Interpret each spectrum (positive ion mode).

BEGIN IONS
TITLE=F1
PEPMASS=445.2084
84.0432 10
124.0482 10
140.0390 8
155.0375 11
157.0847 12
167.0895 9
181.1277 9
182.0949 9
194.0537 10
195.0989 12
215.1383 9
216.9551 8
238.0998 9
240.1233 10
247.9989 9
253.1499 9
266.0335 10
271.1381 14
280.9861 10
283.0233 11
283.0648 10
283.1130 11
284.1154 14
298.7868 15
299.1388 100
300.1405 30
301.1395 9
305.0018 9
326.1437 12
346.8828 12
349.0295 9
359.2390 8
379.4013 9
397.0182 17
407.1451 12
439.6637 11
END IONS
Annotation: Tentative composition C22H29N4O6+. It comes off at 221 s.

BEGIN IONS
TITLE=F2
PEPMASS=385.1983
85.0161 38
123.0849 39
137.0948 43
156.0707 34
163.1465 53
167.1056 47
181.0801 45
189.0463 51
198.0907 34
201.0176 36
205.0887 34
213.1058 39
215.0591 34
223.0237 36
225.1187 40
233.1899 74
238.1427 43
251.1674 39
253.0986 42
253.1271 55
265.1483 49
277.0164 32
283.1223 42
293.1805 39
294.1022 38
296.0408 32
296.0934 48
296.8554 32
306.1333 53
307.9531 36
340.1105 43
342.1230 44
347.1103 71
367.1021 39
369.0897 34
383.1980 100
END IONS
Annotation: The ion is C21H30NaO5+. This ion alone may not settle the call. Some main peaks are unassigned, so the spectrum may be mixed. It comes off at 224 s.

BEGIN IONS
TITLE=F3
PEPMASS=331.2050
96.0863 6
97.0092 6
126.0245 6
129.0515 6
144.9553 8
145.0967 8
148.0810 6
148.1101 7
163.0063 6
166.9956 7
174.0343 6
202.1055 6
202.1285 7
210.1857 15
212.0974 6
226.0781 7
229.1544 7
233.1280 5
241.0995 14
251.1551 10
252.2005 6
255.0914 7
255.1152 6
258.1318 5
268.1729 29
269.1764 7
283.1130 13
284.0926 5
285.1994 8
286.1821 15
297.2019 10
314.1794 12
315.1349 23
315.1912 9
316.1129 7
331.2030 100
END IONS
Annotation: Precursor loses CH3NO to 286.1821, CH2O2 to 285.1994. Small ions: 145.0967 C6H13N2O2+. It comes off at 218 s.

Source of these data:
Organism or sample type: Homo sapiens
Instrument: maXis 4G
Preparation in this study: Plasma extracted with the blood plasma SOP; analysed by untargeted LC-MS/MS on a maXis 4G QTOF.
Clinical group: healthy
Material: blood plasma
Data set: Nobel twin study blood plasma
